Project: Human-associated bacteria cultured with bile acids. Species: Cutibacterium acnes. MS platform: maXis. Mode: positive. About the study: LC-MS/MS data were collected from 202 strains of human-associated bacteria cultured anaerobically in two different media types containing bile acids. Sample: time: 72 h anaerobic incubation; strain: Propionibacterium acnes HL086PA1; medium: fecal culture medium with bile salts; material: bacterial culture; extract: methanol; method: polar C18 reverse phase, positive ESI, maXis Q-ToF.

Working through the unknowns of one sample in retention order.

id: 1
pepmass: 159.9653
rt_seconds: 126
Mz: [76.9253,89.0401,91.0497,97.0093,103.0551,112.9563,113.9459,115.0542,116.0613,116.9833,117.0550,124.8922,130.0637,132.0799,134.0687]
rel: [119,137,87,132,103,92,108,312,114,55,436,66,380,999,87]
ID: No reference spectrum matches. No confident formula.

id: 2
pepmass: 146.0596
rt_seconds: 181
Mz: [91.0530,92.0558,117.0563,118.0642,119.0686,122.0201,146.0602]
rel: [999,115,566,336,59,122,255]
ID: Best ion formula, uncertain: C9H8NO+. This scan alone may not settle the call.

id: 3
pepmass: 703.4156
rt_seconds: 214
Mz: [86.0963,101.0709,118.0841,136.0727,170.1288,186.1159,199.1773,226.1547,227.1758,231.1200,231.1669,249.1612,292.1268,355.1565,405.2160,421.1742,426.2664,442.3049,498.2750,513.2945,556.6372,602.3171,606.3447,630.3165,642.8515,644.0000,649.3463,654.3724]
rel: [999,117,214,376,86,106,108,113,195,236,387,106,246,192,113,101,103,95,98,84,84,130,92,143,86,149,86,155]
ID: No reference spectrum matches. No confident formula. By mass alone: 101.0709 C4H9N2O+, 86.0963 C5H12N+. Often a marker: 86.0963 (leucine or isoleucine immonium); isomers are possible.

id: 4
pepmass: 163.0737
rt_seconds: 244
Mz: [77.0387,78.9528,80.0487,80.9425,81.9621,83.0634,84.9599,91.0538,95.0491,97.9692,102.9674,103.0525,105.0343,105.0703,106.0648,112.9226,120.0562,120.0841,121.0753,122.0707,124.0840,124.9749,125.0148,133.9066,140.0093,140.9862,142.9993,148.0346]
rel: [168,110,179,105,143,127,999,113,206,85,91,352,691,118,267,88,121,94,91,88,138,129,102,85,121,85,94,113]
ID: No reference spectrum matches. No confident formula. Mass differences fit C2H4O2 to 103.0525. By mass alone: 122.0707 C6H8N3+, 121.0753 C7H9N2+, 106.0648 C7H8N+, 91.0538 C7H7+, 77.0387 C6H5+.
